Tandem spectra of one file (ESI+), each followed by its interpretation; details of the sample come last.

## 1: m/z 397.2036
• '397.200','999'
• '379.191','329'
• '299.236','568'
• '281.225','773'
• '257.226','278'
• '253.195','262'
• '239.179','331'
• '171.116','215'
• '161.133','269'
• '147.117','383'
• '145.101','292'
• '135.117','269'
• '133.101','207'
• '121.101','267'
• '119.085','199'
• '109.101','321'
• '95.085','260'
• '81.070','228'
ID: Ranked ion formulas (unconfirmed): C21H33O5S+ (86% of fragment height); C22H29N4OS+ (95% of fragment height). Low-mass fragments fit 171.116 C13H15+, 161.133 C12H17+, 147.117 C11H15+, 145.101 C11H13+, 135.117 C10H15+, 133.101 C10H13+, 121.101 C9H13+, 119.085 C9H11+, 109.101 C8H13+, 95.085 C7H11+, 81.070 C6H9+. Retention time: 10.4 min.

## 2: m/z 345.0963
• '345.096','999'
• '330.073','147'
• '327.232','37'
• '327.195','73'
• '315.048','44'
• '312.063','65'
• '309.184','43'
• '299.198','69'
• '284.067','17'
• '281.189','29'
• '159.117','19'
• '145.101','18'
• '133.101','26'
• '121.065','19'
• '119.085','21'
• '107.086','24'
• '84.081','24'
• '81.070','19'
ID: Low-mass fragments fit 159.117 C12H15+, 145.101 C11H13+, 133.101 C10H13+, 121.065 C8H9O+, 119.085 C9H11+, 107.086 C8H11+, 84.081 C5H10N+, 81.070 C6H9+. Retention time: 10.4 min.

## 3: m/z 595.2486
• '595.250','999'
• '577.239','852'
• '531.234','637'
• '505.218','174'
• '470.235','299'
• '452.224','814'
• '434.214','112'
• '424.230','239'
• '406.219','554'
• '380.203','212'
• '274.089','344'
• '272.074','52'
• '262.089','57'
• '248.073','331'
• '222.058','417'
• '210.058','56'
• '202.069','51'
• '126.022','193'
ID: Precursor loses H2O to 577.239, CH2O2 + H2O to 531.234. Retention time: 10.4 min.

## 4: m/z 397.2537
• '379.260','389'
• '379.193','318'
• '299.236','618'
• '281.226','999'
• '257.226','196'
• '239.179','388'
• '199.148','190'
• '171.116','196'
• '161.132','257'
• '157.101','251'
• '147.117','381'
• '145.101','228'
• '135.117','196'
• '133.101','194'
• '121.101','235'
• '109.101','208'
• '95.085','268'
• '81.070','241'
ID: Low-mass fragments fit 171.116 C13H15+, 161.132 C12H17+, 157.101 C12H13+, 147.117 C11H15+, 145.101 C11H13+, 135.117 C10H15+, 133.101 C10H13+, 121.101 C9H13+, 109.101 C8H13+, 95.085 C7H11+, 81.070 C6H9+. Retention time: 10.4 min.

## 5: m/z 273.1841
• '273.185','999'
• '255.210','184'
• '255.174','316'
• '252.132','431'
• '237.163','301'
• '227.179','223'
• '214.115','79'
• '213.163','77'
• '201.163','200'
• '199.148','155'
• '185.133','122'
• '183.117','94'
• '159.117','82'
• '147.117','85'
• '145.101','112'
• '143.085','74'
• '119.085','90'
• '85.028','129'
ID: Precursor loses H2O to 255.174, 2 H2O to 237.163, CH2O2 to 227.179, C2H4O2 to 213.163. Low-mass fragments fit 159.117 C12H15+, 147.117 C11H15+, 145.101 C11H13+, 143.085 C11H11+, 119.085 C9H11+, 85.028 C4H5O2+. Retention time: 10.4 min.

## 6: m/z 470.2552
• '365.214','624' [C21H33O3S+]
• '347.203','583' [C21H31O2S+]
• '329.193','384' [C21H29OS+]
• '311.182','105' [C21H27S+]
• '297.221','374' [C21H29O+]
• '295.205','117' [C21H27O+]
• '279.210','270' [C21H27+]
• '253.195','112' [C19H25+]
• '215.179','719' [C16H23+]
• '213.163','142' [C16H21+]
• '159.117','120' [C12H15+]
• '147.117','106' [C11H15+]
• '145.101','116' [C11H13+]
• '133.101','107' [C10H13+]
• '121.101','102' [C9H13+]
• '115.021','135' [C5H7OS+]
• '88.039','999' [C3H6NO2+]
• '87.026','102' [C4H7S+]
ID: Best ion formula, uncertain: C24H40NO6S+. Another ion of the same compound would help confirm this. (p = 0.52). Retention time: 10.4 min.

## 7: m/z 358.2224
• '358.222','999' [precursor]
• '340.198','39'
• '329.173','99'
• '298.118','38'
• '280.107','39'
• '272.095','86'
• '253.143','63' [C14H21O4+]
• '237.147','56' [C14H21O3+]
• '179.106','355' [C11H15O2+]
• '159.117','36' [C12H15+]
• '151.112','280' [C10H15O+]
• '133.101','100' [C10H13+]
• '122.027','35'
• '119.086','42' [C9H11+]
• '109.101','35' [C8H13+]
• '107.085','36' [C8H11+]
• '85.028','129' [C4H5O2+]
• '60.081','83' [C3H10N+]
ID: Likely the lipid CAR 11:2;O2 (C18H31NO6, [M+H]+). (p = 0.73). Retention time: 10.5 min.

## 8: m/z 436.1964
• '436.197','286' [precursor]
• '419.223','28'
• '418.261','17'
• '401.232','10'
• '383.220','19'
• '365.211','15'
• '347.200','14'
• '315.231','54'
• '297.221','38'
• '279.210','19'
• '274.143','999' [C16H20NO3+]
• '189.054','139' [C11H9O3+]
• '152.106','10'
• '126.021','12'
• '122.027','81'
• '112.075','12'
• '86.096','28'
• '85.028','13'
ID: Best ion formula, uncertain: C22H30NO8+. (p = 0.51). Retention time: 10.5 min.

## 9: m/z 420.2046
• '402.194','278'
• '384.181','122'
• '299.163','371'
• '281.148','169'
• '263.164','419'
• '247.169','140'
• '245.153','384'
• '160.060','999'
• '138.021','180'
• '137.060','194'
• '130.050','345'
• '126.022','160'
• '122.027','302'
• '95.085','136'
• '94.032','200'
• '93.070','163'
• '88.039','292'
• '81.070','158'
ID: Ranked ion formulas (unconfirmed): C19H34NO7S+ (86% of fragment height). Top candidate: [M+H]+ of C19H33NO7S. If C19H34NO7S+: fragments: 402.194 C19H32NO6S+, 263.164 C16H23O3+, 247.169 C16H23O2+, 245.153 C16H21O2+, 160.060 C6H10NO4+, 138.021 C3H8NO3S+, 137.060 C8H9O2+, 130.050 C5H8NO3+, 126.022 C2H8NO3S+, 122.027 C3H8NO2S+, 95.085 C7H11+, 94.032 C2H8NOS+, 93.070 C7H9+, 88.039 C3H6NO2+, 81.070 C6H9+. Precursor loses H2O to 402.194. Retention time: 10.5 min.

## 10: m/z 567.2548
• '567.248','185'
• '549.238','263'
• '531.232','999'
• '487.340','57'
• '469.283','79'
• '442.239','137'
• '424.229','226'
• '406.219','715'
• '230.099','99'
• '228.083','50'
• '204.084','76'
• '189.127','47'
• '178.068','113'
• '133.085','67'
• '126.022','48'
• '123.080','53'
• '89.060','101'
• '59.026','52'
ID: Best ion formula, uncertain: C30H40NaO9+. Retention time: 10.5 min.

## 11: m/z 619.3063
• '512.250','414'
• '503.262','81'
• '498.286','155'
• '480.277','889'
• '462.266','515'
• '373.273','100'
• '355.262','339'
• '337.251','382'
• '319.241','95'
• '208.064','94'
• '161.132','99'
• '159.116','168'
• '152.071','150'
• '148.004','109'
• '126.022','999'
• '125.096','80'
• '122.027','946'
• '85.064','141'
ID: Low-mass fragments fit 161.132 C12H17+, 159.116 C12H15+, 152.071 C8H10NO2+, 125.096 C8H13O+, 85.064 C5H9O+. Retention time: 10.5 min.

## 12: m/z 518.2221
• '501.197','87' [C24H37O7S2+ (NH3 lost)]
• '500.268','75'
• '500.212','208' [C24H38NO6S2+ (H2O lost)]
• '420.271','102'
• '402.245','102'
• '379.193','328' [C21H31O4S+]
• '281.226','999' [C21H29+]
• '255.210','162' [C19H27+]
• '185.132','80' [C14H17+]
• '159.117','94' [C12H15+]
• '157.101','117' [C12H13+]
• '147.117','91' [C11H15+]
• '145.101','104' [C11H13+]
• '133.101','142' [C10H13+]
• '122.027','118' [C3H8NO2S+]
• '121.101','76' [C9H13+]
• '95.085','102' [C7H11+]
• '81.070','108' [C6H9+]
ID: Best ion formula, uncertain: C24H40NO7S2+. (p = 0.50). Retention time: 10.5 min.

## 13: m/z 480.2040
• '462.267','976'
• '426.269','141'
• '355.262','325'
• '337.252','912'
• '319.241','321'
• '301.179','472' [C19H25O3+]
• '283.169','533' [C19H23O2+]
• '227.143','167' [C16H19O+]
• '209.132','135' [C16H17+]
• '208.064','228' [C7H14NO4S+]
• '189.091','265' [C12H13O2+]
• '187.075','184' [C12H11O2+]
• '162.022','632' [C5H8NO3S+]
• '159.117','192' [C12H15+]
• '130.050','299' [C5H8NO3+]
• '126.022','999' [C2H8NO3S+]
• '107.085','186' [C8H11+]
• '88.039','191' [C3H6NO2+]
ID: C24H34NO7S+; most likely C24H33NO7S as [M+H]+. No structure assigned. (p = 0.76). Retention time: 10.5 min.

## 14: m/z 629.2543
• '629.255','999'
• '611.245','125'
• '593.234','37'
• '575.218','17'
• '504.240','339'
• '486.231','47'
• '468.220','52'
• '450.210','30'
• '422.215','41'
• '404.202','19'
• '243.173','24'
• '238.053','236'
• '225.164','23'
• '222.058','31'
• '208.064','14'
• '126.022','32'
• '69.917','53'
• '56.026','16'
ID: Precursor loses H2O to 611.245, 2 H2O to 593.234. Retention time: 10.5 min.

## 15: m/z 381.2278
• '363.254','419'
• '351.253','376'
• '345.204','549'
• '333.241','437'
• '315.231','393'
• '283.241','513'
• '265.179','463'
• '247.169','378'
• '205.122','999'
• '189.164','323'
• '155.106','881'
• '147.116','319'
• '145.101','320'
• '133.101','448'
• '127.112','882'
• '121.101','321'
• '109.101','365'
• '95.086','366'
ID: Ranked ion formulas (unconfirmed): C21H33O6+ (76% of fragment height). Low-mass fragments fit 155.106 C9H15O2+, 147.116 C11H15+, 145.101 C11H13+, 133.101 C10H13+, 127.112 C8H15O+, 121.101 C9H13+, 109.101 C8H13+, 95.086 C7H11+. Retention time: 10.5 min.

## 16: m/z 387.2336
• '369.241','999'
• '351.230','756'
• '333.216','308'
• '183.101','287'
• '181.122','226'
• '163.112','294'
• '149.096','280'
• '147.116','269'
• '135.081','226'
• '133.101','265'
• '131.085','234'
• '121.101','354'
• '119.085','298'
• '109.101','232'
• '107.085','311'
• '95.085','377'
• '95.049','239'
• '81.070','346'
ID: Low-mass fragments fit 163.112 C11H15O+, 149.096 C10H13O+, 147.116 C11H15+, 135.081 C9H11O+, 133.101 C10H13+, 131.085 C10H11+, 121.101 C9H13+, 119.085 C9H11+, 109.101 C8H13+, 107.085 C8H11+, 95.085 C7H11+, 95.049 C6H7O+, 81.070 C6H9+. Retention time: 10.5 min.

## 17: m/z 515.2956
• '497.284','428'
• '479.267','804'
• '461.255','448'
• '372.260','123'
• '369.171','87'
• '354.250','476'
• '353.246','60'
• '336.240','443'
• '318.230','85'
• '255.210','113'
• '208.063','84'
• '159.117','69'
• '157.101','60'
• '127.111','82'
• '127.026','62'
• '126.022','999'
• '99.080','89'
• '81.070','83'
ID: Low-mass fragments fit 159.117 C12H15+, 157.101 C12H13+, 127.111 C8H15O+, 99.080 C6H11O+, 81.070 C6H9+. Retention time: 10.5 min.

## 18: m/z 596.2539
• '596.252','999' [precursor]
• '578.239','174'
• '480.272','69' [C26H40O8+•]
• '471.238','113'
• '462.267','666'
• '453.225','51'
• '435.221','50'
• '371.258','49' [C24H35O3+]
• '337.252','577' [C24H33O+]
• '319.241','250' [C24H31+]
• '299.163','104' [C19H23O3+]
• '227.143','115' [C16H19O+]
• '213.164','59' [C16H21+]
• '209.132','92' [C16H17+]
• '208.064','116' [C7H14NO4S+]
• '199.147','42' [C15H19+]
• '159.117','56' [C12H15+]
• '126.022','398' [C2H8NO3S+]
ID: The ion is C26H46NO10S2+. Class: Steroids and steroid derivatives. (p = 0.97). Retention time: 10.5 min.

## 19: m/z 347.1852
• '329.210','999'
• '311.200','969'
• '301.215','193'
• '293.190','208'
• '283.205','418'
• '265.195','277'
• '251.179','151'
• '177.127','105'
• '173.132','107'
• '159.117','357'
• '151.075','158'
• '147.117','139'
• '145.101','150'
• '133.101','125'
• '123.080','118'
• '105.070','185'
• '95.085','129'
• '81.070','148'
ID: Best ion formula, uncertain: C20H27O5+. Retention time: 10.6 min.

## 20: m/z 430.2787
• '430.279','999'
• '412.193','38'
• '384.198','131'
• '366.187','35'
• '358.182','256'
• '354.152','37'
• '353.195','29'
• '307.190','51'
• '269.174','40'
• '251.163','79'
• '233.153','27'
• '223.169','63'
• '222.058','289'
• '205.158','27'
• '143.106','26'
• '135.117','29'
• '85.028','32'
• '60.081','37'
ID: Best ion formula, uncertain: C22H40NO7+. The call may need more than this one scan. Retention time: 10.6 min.

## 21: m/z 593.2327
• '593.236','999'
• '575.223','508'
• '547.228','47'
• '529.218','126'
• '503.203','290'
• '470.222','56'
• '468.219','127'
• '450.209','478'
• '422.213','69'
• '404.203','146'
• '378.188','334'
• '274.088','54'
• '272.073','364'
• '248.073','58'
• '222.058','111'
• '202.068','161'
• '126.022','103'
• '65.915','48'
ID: Precursor loses H2O to 575.223, CH2O2 + H2O to 529.218. Retention time: 10.6 min.

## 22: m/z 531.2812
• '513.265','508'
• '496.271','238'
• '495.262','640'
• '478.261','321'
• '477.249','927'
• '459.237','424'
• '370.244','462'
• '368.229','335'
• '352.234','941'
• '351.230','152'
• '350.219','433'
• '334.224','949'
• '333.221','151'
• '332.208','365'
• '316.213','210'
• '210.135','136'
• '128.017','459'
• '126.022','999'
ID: Precursor loses 3 H2O to 477.249. Retention time: 10.6 min.

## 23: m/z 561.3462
• '561.346','288' [precursor]
• '463.270','188'
• '338.255','145'
• '320.245','59'
• '177.112','139' [C8H17O4+]
• '159.117','48' [C12H15+]
• '147.101','329' [C7H15O3+]
• '133.086','621' [C6H13O3+]
• '127.111','47' [C8H15O+]
• '126.022','113'
• '117.090','57' [C6H13O2+]
• '109.101','42' [C8H13+]
• '103.075','999' [C5H11O2+]
• '89.060','935' [C4H9O2+]
• '87.044','102' [C4H7O2+]
• '85.065','53' [C5H9O+]
• '73.065','58' [C4H9O+]
• '59.049','863' [C3H7O+]
ID: Tentatively COCCOCCOCCOCCOCCOCCOCCOCCOCCOCCOCCOCCO (C25H52O13, [M+H]+). (p = 0.60). Retention time: 10.6 min.
Ranked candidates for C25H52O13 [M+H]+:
- COCCOCCOCCOCCOCCOCCOCCOCCOCCOCCOCCOCCO (0.60)
- other (0.40)

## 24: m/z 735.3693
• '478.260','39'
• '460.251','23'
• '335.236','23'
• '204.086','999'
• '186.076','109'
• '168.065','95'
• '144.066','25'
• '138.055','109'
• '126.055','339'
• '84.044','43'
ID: Ranked ion formulas (unconfirmed): C37H55N2O13+ (94% of fragment height). Low-mass fragments fit 168.065 C8H10NO3+, 138.055 C7H8NO2+, 126.055 C6H8NO2+. Retention time: 10.6 min.

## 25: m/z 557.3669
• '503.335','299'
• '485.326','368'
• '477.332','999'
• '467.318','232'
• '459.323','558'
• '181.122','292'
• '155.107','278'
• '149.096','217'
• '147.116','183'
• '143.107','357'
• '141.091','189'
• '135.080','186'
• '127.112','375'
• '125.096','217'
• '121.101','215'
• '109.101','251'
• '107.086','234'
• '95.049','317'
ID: Precursor loses 3 H2O to 503.335. Low-mass fragments fit 155.107 C9H15O2+, 149.096 C10H13O+, 147.116 C11H15+, 143.107 C8H15O2+, 141.091 C8H13O2+, 135.080 C9H11O+, 127.112 C8H15O+, 125.096 C8H13O+, 121.101 C9H13+, 109.101 C8H13+, 107.086 C8H11+, 95.049 C6H7O+. Retention time: 10.6 min.

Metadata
Source: Homo sapiens
Preparation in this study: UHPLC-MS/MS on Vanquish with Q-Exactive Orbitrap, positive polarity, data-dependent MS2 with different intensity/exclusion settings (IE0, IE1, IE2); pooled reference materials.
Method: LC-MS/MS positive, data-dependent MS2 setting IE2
Material: meconium
Title: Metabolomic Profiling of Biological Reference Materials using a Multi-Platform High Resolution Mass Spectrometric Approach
